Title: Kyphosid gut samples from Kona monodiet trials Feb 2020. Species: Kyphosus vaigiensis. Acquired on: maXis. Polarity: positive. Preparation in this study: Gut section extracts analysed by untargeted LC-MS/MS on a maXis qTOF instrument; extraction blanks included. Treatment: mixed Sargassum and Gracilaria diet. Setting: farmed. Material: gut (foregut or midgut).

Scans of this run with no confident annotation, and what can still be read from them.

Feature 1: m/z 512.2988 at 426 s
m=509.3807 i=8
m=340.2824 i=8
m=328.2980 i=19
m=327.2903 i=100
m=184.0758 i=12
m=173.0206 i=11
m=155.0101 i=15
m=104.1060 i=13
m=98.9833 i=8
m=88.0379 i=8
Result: Probably LPS 17:0, C23H46NO9P, as [M+H]+. Confidence 0.72.
Peak formulas, by exact mass: 98.9833 H4O4P+ | 104.1060 C5H14NO+ | 155.0101 C3H8O5P+ | 173.0206 C3H10O6P+ | 184.0758 C12H10NO+ | 327.2903 C20H39O3+

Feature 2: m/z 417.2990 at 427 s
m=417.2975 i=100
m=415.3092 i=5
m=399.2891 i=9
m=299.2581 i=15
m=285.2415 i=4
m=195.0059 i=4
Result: Tentative composition C24H42NaO4+. A better scan would help confirm this. Confidence 0.88.
Peak formulas, by exact mass: 285.2415 C17H33O3+ | 299.2581 C18H35O3+ | 417.2975 precursor

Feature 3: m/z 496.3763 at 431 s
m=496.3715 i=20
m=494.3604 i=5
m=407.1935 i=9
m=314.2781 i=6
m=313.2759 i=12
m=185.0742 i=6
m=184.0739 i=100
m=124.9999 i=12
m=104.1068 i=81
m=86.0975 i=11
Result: Probably LPC O-17:0, C25H54NO6P, as [M+H]+. Confidence 0.77.
Peak formulas, by exact mass: 104.1068 C5H14NO+ | 124.9999 C2H6O4P+ | 184.0739 C5H15NO4P+ | 313.2759 C22H35N+• | 496.3715 precursor

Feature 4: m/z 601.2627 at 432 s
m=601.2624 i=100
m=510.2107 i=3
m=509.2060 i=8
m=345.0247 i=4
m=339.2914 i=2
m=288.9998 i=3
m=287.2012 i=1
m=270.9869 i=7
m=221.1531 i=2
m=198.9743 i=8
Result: Tentative composition C30H42NaO11+. A better scan would help confirm this.

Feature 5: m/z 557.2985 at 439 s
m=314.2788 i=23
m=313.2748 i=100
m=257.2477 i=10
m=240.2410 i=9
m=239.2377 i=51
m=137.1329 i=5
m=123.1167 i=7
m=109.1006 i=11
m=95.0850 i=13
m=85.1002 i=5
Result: A weak lead: SQMG 16:0, C25H48O11S, [M+H]+. Confidence 0.66.
Peak formulas, by exact mass: 85.1002 C6H13+ | 95.0850 C7H11+ | 109.1006 C8H13+ | 123.1167 C9H15+ | 137.1329 C10H17+ | 239.2377 C16H31O+ | 257.2477 C16H33O2+ | 313.2748 C19H37O3+

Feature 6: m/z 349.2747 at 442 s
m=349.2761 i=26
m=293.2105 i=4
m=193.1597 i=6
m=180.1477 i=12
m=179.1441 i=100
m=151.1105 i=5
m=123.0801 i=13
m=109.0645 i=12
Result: Ion formula C22H37O3+; adduct and structure open. A better scan would help confirm this.

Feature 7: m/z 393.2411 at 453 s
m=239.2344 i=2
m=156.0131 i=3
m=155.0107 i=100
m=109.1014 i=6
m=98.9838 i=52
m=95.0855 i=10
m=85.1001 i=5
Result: Ion formula C19H38O6P+; adduct and structure open. Class: Glycerophospholipids. Confidence 0.99.
Peak formulas, by exact mass: 85.1001 C6H13+ | 95.0855 C7H11+ | 98.9838 H4O4P+ | 109.1014 C8H13+ | 155.0107 C3H8O5P+

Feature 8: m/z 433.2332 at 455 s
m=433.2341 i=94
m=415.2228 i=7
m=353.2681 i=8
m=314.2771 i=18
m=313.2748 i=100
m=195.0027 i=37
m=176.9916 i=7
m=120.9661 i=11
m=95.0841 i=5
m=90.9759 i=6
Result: Ion formula C19H39NaO7P+; adduct and structure open.

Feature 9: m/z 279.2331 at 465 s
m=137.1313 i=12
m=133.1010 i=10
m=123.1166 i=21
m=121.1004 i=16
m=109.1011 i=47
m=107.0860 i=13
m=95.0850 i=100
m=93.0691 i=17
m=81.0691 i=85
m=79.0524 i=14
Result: Probably FA 18:3, C18H30O2, as [M+H]+. Confidence 0.82.
Peak formulas, by exact mass: 81.0691 C6H9+ | 93.0691 C7H9+ | 95.0850 C7H11+ | 107.0860 C8H11+ | 109.1011 C8H13+ | 121.1004 C9H13+ | 123.1166 C9H15+ | 133.1010 C10H13+

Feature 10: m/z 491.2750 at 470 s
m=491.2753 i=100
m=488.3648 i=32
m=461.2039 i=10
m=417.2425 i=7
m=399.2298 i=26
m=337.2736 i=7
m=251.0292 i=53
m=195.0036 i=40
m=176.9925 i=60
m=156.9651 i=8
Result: A weak lead: LPG O-16:1, C22H45O8P, [M+Na]+. Confidence 0.68.
Peak formulas, by exact mass: 176.9925 C3H7NaO5P+ | 195.0036 C3H9NaO6P+ | 251.0292 C6H13NaO7P+ | 337.2736 C21H37O3+ | 399.2298 C21H36O5P+ | 491.2753 precursor

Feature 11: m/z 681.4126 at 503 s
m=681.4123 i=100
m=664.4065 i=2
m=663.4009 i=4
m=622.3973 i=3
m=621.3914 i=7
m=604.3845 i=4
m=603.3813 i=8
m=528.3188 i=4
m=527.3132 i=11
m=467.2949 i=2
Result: [M+Na]+ of C42H58O6, probably Fucoxanthin, CC(=O)OC1CC(C)(C)C(=C=CC(C)=CC=CC(C)=CC=CC=C(C)C=CC=C(C)C(=O)CC23OC2(C)CC(O)CC3(C)C)C(C)(O)C1. Class: Prenol lipids. Confidence 0.81.
Peak formulas, by exact mass: 467.2949 C33H39O2+ | 621.3914 C40H54NaO4+ | 663.4009 C42H56NaO5+ | 664.4065 C42H57NaO5+• | 681.4123 precursor
Structure candidates for C42H58O6 [M+Na]+, most likely first: 0.81 Fucoxanthin, CC(=O)OC1CC(C)(C)C(=C=CC(C)=CC=CC(C)=CC=CC=C(C)C=CC=C(C)C(=O)CC23OC2(C)CC(O)CC3(C)C)C(C)(O)C1 | 0.03 CC(=O)OC1CC(C)(C)C2(C=CC(C)=CC=CC(C)=CC=CC=C(C)C=CC=C(C)C(=O)CC34OC3(C)CC(O)CC4(C)C)OC2(C)C1 | 0.16 other

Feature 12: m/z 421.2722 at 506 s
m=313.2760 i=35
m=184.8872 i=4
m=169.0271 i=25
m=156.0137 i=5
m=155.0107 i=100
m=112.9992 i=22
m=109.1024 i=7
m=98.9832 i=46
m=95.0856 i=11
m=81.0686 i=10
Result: Tentative composition C21H42O6P+. This ion alone may not settle the call. Confidence 0.62.
Peak formulas, by exact mass: 95.0856 C7H11+ | 98.9832 H4O4P+ | 112.9992 CH6O4P+ | 155.0107 C3H8O5P+

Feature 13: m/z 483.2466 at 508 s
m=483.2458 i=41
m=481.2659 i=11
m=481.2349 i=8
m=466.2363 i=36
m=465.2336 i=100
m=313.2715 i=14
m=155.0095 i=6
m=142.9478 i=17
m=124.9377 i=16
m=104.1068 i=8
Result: Neutral losses: H2O to 465.2336. By mass alone: 104.1068 C5H14NO+. No formula scored well. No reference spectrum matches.

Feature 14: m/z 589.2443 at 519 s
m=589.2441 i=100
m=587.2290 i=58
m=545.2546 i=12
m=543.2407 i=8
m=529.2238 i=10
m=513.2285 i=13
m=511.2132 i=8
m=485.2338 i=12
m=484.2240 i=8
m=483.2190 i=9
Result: Tentative composition C35H33N4O5+. Confidence 0.58.
Peak formulas, by exact mass: 511.2132 C33H27N4O2+ | 513.2285 C33H29N4O2+ | 529.2238 C33H29N4O3+ | 543.2407 C34H31N4O3+ | 545.2546 C34H33N4O3+ | 589.2441 precursor
Structure candidates for C35H32N4O5 [M+H]+, most likely first: 0.47 C=Cc1c(C)c2cc3nc(c4c5[nH]c(cc6nc(cc1[nH]2)C(C)=C6CC)c(C)c5C(=O)C4C(=O)OC)C(C=CC(=O)O)=C3C | 0.53 other

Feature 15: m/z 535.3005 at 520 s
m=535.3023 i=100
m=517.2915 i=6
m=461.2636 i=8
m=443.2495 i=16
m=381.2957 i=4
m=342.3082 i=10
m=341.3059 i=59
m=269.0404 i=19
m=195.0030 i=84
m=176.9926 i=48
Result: Probably LPG 18:0, C24H49O9P, as [M+Na]+. Confidence 0.88.
Peak formulas, by exact mass: 176.9926 C3H7NaO5P+ | 195.0030 C3H9NaO6P+ | 341.3059 C21H41O3+ | 381.2957 C21H42NaO4+ | 517.2915 C24H47NaO8P+ | 535.3023 precursor

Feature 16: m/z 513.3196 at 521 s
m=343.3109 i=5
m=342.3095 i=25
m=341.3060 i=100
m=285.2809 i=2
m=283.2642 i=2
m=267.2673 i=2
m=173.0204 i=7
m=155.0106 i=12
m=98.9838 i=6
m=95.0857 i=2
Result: Probably LPG 18:0, C24H49O9P, as [M+H]+. Confidence 0.74.
Peak formulas, by exact mass: 98.9838 H4O4P+ | 155.0106 C3H8O5P+ | 173.0204 C3H10O6P+ | 341.3060 C21H41O3+

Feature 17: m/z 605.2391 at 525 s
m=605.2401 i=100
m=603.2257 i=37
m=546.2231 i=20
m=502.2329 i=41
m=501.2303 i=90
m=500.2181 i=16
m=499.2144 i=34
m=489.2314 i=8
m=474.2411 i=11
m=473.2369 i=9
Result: Tentative composition C35H33N4O6+. Class: Tetrapyrroles and derivatives. Confidence 0.54.
Peak formulas, by exact mass: 474.2411 C33H32NO2+ | 546.2231 C33H30N4O4+• | 605.2401 precursor
Structure candidates for C35H32N4O6 [M+H]+, most likely first: 0.42 C=Cc1c(C)c2cc3nc(c4c5[nH]c(cc6nc(cc1[nH]2)C(C)=C6CC)c(C)c5C(=O)C4(O)C(=O)OC)C(C=CC(=O)O)=C3C | 0.58 other

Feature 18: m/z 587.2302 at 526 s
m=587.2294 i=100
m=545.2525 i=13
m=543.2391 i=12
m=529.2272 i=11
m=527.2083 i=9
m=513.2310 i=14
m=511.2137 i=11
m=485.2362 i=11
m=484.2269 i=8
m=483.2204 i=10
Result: Neutral losses: CO2 to 543.2391, C2H4O2 to 527.2083. No formula scored well. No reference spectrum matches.

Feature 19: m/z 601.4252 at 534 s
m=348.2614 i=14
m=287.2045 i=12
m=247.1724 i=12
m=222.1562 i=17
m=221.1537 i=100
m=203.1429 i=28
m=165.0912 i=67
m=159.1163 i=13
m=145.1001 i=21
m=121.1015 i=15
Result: Tentative composition C40H57O4+. A better scan would help confirm this. Confidence 0.87.
Peak formulas, by exact mass: 121.1015 C9H13+ | 145.1001 C11H13+ | 159.1163 C12H15+ | 165.0912 C10H13O2+ | 203.1429 C14H19O+ | 221.1537 C14H21O2+

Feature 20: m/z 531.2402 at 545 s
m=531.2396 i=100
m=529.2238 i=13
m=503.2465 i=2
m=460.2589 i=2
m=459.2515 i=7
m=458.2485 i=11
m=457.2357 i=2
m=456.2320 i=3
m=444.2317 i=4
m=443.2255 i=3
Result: Tentative composition C33H31N4O3+.

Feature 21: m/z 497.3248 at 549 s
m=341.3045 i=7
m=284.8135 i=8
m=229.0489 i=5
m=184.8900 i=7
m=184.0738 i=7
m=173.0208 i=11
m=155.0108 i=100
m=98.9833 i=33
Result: A weak lead: LPG O-18:1, C24H49O8P, [M+H]+. Confidence 0.55.
Peak formulas, by exact mass: 98.9833 H4O4P+ | 155.0108 C3H8O5P+ | 173.0208 C3H10O6P+ | 341.3045 C21H41O3+

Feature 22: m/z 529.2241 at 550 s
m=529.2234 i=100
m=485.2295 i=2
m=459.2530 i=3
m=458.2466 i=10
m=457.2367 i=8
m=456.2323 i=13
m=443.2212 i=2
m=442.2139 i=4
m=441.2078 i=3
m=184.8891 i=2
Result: Neutral losses: C3H2O3 to 443.2212. No formula scored well. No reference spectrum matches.

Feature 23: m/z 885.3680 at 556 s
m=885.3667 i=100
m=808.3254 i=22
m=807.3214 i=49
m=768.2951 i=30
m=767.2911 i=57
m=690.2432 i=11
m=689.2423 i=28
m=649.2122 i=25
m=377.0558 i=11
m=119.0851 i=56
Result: [M+H]+ of C53H58O8P2; best candidate, uncertain: CC(C)(c1ccccc1)c1ccc(OP2(=O)OCC3(CO2)COP(=O)(Oc2ccc(C(C)(C)c4ccccc4)cc2C(C)(C)c2ccccc2)OC3)c(C(C)(C)c2ccccc2)c1. Confidence 0.54.
Peak formulas, by exact mass: 119.0851 C9H11+ | 768.2951 C44H50O8P2+• | 807.3214 C47H53O8P2+ | 885.3667 precursor
Structure candidates for C53H58O8P2 [M+H]+, most likely first: 0.54 CC(C)(c1ccccc1)c1ccc(OP2(=O)OCC3(CO2)COP(=O)(Oc2ccc(C(C)(C)c4ccccc4)cc2C(C)(C)c2ccccc2)OC3)c(C(C)(C)c2ccccc2)c1 | 0.46 other

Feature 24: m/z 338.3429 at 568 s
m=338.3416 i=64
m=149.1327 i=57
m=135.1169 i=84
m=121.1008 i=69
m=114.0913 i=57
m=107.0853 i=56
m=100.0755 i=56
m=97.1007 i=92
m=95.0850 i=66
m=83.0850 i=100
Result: C22H44NO+; most likely C22H43NO as [M+H]+. No structure assigned. Class: Fatty Acyls. Confidence 0.97.
Peak formulas, by exact mass: 83.0850 C6H11+ | 95.0850 C7H11+ | 97.1007 C7H13+ | 100.0755 C5H10NO+ | 107.0853 C8H11+ | 114.0913 C6H12NO+ | 121.1008 C9H13+ | 135.1169 C10H15+ | 149.1327 C11H17+ | 338.3416 precursor

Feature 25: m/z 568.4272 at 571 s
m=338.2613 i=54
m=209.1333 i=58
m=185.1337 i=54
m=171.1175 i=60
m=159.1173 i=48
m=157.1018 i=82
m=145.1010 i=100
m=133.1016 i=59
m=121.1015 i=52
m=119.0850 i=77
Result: By mass alone: 171.1175 C13H15+, 159.1173 C12H15+, 157.1018 C12H13+, 145.1010 C11H13+, 133.1016 C10H13+, 121.1015 C9H13+, 119.0850 C9H11+. No formula scored well. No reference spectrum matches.

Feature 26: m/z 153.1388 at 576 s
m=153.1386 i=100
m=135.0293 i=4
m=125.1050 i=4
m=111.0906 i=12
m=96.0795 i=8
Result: Ion formula C9H17N2+; adduct and structure open.

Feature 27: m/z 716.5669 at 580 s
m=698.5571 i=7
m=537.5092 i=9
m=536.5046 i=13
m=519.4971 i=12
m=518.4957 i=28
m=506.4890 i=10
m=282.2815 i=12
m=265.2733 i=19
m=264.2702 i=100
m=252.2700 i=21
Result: Ion formula C40H78NO9+; adduct and structure open. A better scan would help confirm this.

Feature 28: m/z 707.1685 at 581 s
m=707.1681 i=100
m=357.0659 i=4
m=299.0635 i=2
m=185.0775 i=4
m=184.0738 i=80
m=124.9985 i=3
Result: Likely siloxane background ion. A better scan would help confirm this. Confidence 0.87.

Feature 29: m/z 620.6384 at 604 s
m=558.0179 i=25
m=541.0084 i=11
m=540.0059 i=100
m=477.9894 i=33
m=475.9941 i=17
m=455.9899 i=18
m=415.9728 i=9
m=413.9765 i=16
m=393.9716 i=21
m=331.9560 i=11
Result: Likely inorganic or metal-containing ion. A better scan would help confirm this. Confidence 0.74.

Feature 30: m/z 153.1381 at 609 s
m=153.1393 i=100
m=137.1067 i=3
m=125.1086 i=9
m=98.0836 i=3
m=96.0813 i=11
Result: Tentative composition C9H17N2+. Confidence 0.70.
Peak formulas, by exact mass: 96.0813 C6H10N+ | 137.1067 C8H13N2+ | 153.1393 precursor
